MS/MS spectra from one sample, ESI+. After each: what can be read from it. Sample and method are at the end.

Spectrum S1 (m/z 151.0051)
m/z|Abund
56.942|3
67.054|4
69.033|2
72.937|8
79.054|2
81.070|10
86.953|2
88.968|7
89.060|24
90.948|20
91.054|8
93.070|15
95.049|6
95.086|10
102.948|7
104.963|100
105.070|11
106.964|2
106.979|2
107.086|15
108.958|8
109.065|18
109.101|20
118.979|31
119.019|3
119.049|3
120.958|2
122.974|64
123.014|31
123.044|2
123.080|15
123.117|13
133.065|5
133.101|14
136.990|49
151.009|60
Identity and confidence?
Likely inorganic or metal-containing ion. Retention 14.2 min.

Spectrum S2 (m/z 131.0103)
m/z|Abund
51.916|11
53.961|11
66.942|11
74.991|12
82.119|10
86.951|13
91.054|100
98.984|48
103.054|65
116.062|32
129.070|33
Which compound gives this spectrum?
Mass differences fit CH4O to 98.984. Retention 14.2 min.

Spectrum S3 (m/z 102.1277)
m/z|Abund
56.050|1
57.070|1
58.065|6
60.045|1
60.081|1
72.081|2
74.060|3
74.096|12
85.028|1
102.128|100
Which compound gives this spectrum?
[M+H]+ of C6H15N, probably Triethylamine, CCN(CC)CC. Class: Organonitrogen compounds. Retention 14.2 min.
Chance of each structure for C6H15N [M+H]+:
Triethylamine, CCN(CC)CC: 0.76
not listed: 0.24
Peak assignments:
102.128: precursor
74.096: C4H12N+ (loss of C2H4)
72.081: C4H10N+ (loss of C2H6)
60.081: C3H10N+ (loss of C3H6)
58.065: C3H8N+ (loss of C3H8)
57.070: C4H9+ (loss of C2H7N)

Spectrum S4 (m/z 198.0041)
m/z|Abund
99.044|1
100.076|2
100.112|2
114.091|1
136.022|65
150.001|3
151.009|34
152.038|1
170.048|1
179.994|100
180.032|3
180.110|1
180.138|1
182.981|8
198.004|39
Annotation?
Likely formula C8H7NOS2 ([M+H]+, ion C8H8NOS2+). Class: Benzothiazoles. Retention 14.2 min.
Chance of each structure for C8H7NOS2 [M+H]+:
2-methylsulfinyl-1,3-benzothiazole, CS(=O)c1nc2ccccc2s1 (in silico): 0.21
not listed: 0.79
Peak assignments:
198.004: precursor
179.994: C8H6NS2+ (loss of H2O)
151.009: C7H5NOS+•
136.022: C7H6NS+ (loss of CH2OS)

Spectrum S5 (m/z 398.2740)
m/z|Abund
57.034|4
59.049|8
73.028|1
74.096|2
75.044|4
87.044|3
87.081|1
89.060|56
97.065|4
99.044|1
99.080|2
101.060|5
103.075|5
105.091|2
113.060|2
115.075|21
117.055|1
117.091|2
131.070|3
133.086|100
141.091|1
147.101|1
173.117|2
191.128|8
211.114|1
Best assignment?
Likely formula C18H36O8 ([M+NH4]+, ion C18H40NO8+). Retention 14.3 min.
Peak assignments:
191.128: C9H19O4+
133.086: C6H13O3+
115.075: C6H11O2+
103.075: C5H11O2+
101.060: C5H9O2+
89.060: C4H9O2+
75.044: C3H7O2+
59.049: C3H7O+

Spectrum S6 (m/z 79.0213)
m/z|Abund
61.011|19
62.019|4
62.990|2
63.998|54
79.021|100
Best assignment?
C2H6OS, seen as [M+H]+; assigned to Dimethyl sulfoxide, C[S+](C)[O-]. Retention 14.3 min.
Chance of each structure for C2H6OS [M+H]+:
Dimethyl sulfoxide, C[S+](C)[O-]: 0.90
not listed: 0.10
Peak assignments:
79.021: precursor
61.011: C2H5S+ (loss of H2O)

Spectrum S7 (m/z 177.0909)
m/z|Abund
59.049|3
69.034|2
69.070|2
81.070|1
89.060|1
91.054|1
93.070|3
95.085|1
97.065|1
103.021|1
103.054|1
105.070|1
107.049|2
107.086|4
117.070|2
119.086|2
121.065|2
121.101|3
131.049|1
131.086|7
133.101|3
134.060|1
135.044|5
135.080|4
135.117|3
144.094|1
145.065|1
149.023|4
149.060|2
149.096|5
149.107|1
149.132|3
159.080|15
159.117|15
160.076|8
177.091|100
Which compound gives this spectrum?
The ion is C11H13O2+. Retention 14.2 min.
Peak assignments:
177.091: precursor
159.080: C11H11O+ (loss of H2O)
149.096: C10H13O+ (loss of CO)
149.060: C9H9O2+ (loss of C2H4)
145.065: C10H9O+ (loss of CH4O)
135.080: C9H11O+ (loss of C2H2O)
135.044: C8H7O2+ (loss of C3H6)
133.101: C10H13+ (loss of CO2)
131.086: C10H11+ (loss of CH2O2)
131.049: C9H7O+ (loss of C2H6O)
121.101: C9H13+ (loss of C2O2)
121.065: C8H9O+ (loss of C3H4O)
119.086: C9H11+ (loss of C2H2O2)
117.070: C9H9+ (loss of C2H4O2)
107.086: C8H11+ (loss of C3H2O2)
107.049: C7H7O+ (loss of C4H6O)
105.070: C8H9+ (loss of C3H4O2)
103.054: C8H7+ (loss of C3H6O2)
97.065: C6H9O+ (loss of C5H4O)
95.085: C7H11+ (loss of C4H2O2)
93.070: C7H9+ (loss of C4H4O2)
91.054: C7H7+ (loss of C4H6O2)
81.070: C6H9+ (loss of C5H4O2)
69.070: C5H9+
69.034: C4H5O+
59.049: C3H7O+

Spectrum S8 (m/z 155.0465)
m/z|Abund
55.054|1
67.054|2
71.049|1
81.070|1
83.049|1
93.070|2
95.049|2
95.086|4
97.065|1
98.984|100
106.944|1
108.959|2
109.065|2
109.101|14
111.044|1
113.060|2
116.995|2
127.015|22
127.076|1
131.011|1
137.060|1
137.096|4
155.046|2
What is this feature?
[M+H]+ of C4H11O4P, probably Diethyl hydrogen phosphate, CCOP(=O)(O)OCC. A better scan would help confirm this. Retention 14.3 min.
Chance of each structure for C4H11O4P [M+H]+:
Diethyl hydrogen phosphate, CCOP(=O)(O)OCC: 0.83
not listed: 0.17
Peak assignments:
155.046: precursor
127.015: C2H8O4P+ (loss of C2H4)
98.984: H4O4P+ (loss of C4H8)

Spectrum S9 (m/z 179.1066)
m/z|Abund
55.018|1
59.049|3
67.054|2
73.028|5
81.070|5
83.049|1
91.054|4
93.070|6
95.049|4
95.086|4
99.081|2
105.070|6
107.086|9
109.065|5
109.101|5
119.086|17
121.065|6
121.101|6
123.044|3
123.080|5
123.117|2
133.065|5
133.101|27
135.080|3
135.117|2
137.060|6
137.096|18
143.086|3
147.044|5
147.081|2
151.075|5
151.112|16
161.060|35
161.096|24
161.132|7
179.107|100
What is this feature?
The ion is C11H15O2+. Retention 14.1 min.
Chance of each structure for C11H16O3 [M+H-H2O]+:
Loliolide, CC1(C)CC(O)CC2(C)OC(=O)C=C12: 0.12
not listed: 0.88
Peak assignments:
179.107: precursor
161.096: C11H13O+ (loss of H2O)
151.112: C10H15O+ (loss of CO)
151.075: C9H11O2+ (loss of C2H4)
147.081: C10H11O+ (loss of CH4O)
143.086: C11H11+ (loss of 2 H2O)
137.096: C9H13O+ (loss of C2H2O)
137.060: C8H9O2+ (loss of C3H6)
135.117: C10H15+ (loss of CO2)
135.080: C9H11O+ (loss of C2H4O)
133.101: C10H13+ (loss of CH2O2)
133.065: C9H9O+ (loss of C2H6O)
123.117: C9H15+ (loss of C2O2)
123.080: C8H11O+ (loss of C3H4O)
123.044: C7H7O2+ (loss of C4H8)
121.101: C9H13+ (loss of C2H2O2)
121.065: C8H9O+ (loss of C3H6O)
119.086: C9H11+ (loss of C2H4O2)
109.101: C8H13+ (loss of C3H2O2)
109.065: C7H9O+ (loss of C4H6O)
107.086: C8H11+ (loss of C3H4O2)
105.070: C8H9+ (loss of C3H6O2)
99.081: C6H11O+ (loss of C5H4O)
95.086: C7H11+ (loss of C4H4O2)
95.049: C6H7O+ (loss of C5H8O)
93.070: C7H9+ (loss of C4H6O2)
91.054: C7H7+ (loss of C4H8O2)
83.049: C5H7O+ (loss of C6H8O)
81.070: C6H9+ (loss of C5H6O2)
73.028: C3H5O2+
67.054: C5H7+
59.049: C3H7O+

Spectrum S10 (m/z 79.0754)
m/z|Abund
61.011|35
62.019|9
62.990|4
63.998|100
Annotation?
Ion formula probably C3H11O2+. This ion alone may not settle the call. Retention 14.3 min.

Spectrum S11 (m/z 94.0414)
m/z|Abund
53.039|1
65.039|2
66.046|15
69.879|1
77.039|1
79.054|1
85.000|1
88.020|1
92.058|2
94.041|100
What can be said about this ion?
Mass differences fit CO to 66.046. Low-mass fragments fit 65.039 C5H5+, 53.039 C4H5+. Retention 14.2 min.

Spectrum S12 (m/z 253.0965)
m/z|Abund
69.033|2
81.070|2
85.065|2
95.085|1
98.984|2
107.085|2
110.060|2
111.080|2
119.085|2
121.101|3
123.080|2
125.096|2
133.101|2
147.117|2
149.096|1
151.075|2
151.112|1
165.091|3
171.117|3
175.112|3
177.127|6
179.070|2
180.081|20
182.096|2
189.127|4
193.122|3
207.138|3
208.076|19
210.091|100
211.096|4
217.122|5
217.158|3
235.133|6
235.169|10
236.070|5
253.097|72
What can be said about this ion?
[M+H]+ of C15H12N2O2; a weak lead is 2-Hydroxycarbamazepine, NC(=O)N1c2ccccc2C=Cc2cc(O)ccc21 or something close to it. Class: Benzazepines. Retention 14.3 min.
Chance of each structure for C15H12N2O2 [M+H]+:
Oxcarbazepine, NC(=O)N1c2ccccc2CC(=O)c2ccccc21: 0.30
NC(=O)N1C2=CC3OC3C=C2C=Cc2ccccc21: 0.11
Carbamazepine-10,11-epoxide, NC(=O)N1c2ccccc2C2OC2c2ccccc21: 0.10
2-Hydroxycarbamazepine, NC(=O)N1c2ccccc2C=Cc2cc(O)ccc21: 0.07
3-Hydroxycarbamazepine, NC(=O)N1c2ccccc2C=Cc2ccc(O)cc21: 0.06
not listed: 0.36
Peak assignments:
253.097: precursor
236.070: C15H10NO2+ (loss of NH3)
210.091: C14H12NO+ (loss of HNCO)
208.076: C14H10NO+ (loss of CH3NO)
180.081: C13H10N+ (loss of C2H3NO2)

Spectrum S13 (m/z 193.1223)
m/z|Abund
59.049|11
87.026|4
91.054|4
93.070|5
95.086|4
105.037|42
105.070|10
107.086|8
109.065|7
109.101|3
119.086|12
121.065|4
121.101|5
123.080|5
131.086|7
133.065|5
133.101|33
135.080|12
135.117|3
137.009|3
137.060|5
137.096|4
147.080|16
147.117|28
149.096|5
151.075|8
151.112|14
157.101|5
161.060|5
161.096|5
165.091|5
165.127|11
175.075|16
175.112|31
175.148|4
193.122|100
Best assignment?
The ion is C12H17O2+. Retention 14.3 min.
Peak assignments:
193.122: precursor
175.112: C12H15O+ (loss of H2O)
165.127: C11H17O+ (loss of CO)
165.091: C10H13O2+ (loss of C2H4)
161.096: C11H13O+ (loss of CH4O)
157.101: C12H13+ (loss of 2 H2O)
151.112: C10H15O+ (loss of C2H2O)
151.075: C9H11O2+ (loss of C3H6)
149.096: C10H13O+ (loss of C2H4O)
147.117: C11H15+ (loss of CH2O2)
147.080: C10H11O+ (loss of C2H6O)
137.096: C9H13O+ (loss of C3H4O)
137.060: C8H9O2+ (loss of C4H8)
135.117: C10H15+ (loss of C2H2O2)
135.080: C9H11O+ (loss of C3H6O)
133.101: C10H13+ (loss of C2H4O2)
133.065: C9H9O+ (loss of C3H8O)
131.086: C10H11+ (loss of C2H6O2)
123.080: C8H11O+ (loss of C4H6O)
121.101: C9H13+ (loss of C3H4O2)
121.065: C8H9O+ (loss of C4H8O)
119.086: C9H11+ (loss of C3H6O2)
109.101: C8H13+ (loss of C4H4O2)
109.065: C7H9O+ (loss of C5H8O)
107.086: C8H11+ (loss of C4H6O2)
105.070: C8H9+ (loss of C4H8O2)
95.086: C7H11+ (loss of C5H6O2)
93.070: C7H9+
91.054: C7H7+
59.049: C3H7O+

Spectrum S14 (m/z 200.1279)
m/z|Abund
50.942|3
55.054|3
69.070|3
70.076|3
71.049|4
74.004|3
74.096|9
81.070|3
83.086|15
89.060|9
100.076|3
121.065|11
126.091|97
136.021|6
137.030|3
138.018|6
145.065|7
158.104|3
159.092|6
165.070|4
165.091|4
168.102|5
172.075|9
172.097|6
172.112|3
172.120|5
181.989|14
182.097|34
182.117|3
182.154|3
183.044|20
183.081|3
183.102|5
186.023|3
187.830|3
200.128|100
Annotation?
Likely formula C10H17NO3 ([M+H]+, ion C10H18NO3+). Class: Carboxylic acids and derivatives. Retention 14.4 min.
Peak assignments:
200.128: precursor
172.097: C8H14NO3+ (loss of C2H4)
168.102: C9H14NO2+ (loss of CH4O)
165.091: C10H13O2+ (loss of H2O + NH3)
126.091: C7H12NO+ (loss of C3H6O2)
121.065: C8H9O+ (loss of C2H9NO2)
89.060: C4H9O2+
83.086: C6H11+
74.096: C4H12N+
71.049: C4H7O+

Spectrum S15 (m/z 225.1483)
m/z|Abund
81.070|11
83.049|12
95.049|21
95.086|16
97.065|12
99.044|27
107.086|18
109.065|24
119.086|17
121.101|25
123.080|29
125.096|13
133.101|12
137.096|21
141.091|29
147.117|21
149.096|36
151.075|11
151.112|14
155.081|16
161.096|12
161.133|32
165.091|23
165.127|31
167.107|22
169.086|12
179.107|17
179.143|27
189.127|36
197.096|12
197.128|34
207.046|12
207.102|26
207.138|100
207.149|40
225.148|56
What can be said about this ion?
Likely formula C13H20O3 ([M+H]+, ion C13H21O3+). Retention 14.1 min.
Chance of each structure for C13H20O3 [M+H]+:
Methyl jasmonate, CCC=CCC1C(=O)CCC1CC(=O)OC: 0.14
CC(=O)C=CC12OC1(C)CC(O)CC2(C)C: 0.04
CC(=O)C=CC12CC(O)CC(C)(C)C1(C)O2: 0.04
not listed: 0.78
Peak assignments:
225.148: precursor
207.138: C13H19O2+ (loss of H2O)
189.127: C13H17O+ (loss of 2 H2O)
179.143: C12H19O+ (loss of CH2O2)
179.107: C11H15O2+ (loss of C2H6O)
169.086: C9H13O3+ (loss of C4H8)
167.107: C10H15O2+ (loss of C3H6O)
165.127: C11H17O+ (loss of C2H4O2)
165.091: C10H13O2+ (loss of C3H8O)
161.133: C12H17+ (loss of CH2O2 + H2O)
161.096: C11H13O+ (loss of C2H8O2)
151.112: C10H15O+ (loss of C3H6O2)
151.075: C9H11O2+ (loss of C4H10O)
149.096: C10H13O+ (loss of C3H8O2)
147.117: C11H15+ (loss of C2H6O3)
141.091: C8H13O2+ (loss of C5H8O)
137.096: C9H13O+ (loss of C4H8O2)
133.101: C10H13+ (loss of C3H8O3)
125.096: C8H13O+
123.080: C8H11O+
121.101: C9H13+
119.086: C9H11+
109.065: C7H9O+
107.086: C8H11+
99.044: C5H7O2+
97.065: C6H9O+
95.086: C7H11+
95.049: C6H7O+
83.049: C5H7O+
81.070: C6H9+

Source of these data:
MS platform: Q Exactive HF
Material: river surface water
Extract: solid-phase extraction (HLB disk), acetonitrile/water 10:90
Method: LC-HRMS Q Exactive HF, positive mode
Setting: river, Luxembourg monitoring
Project: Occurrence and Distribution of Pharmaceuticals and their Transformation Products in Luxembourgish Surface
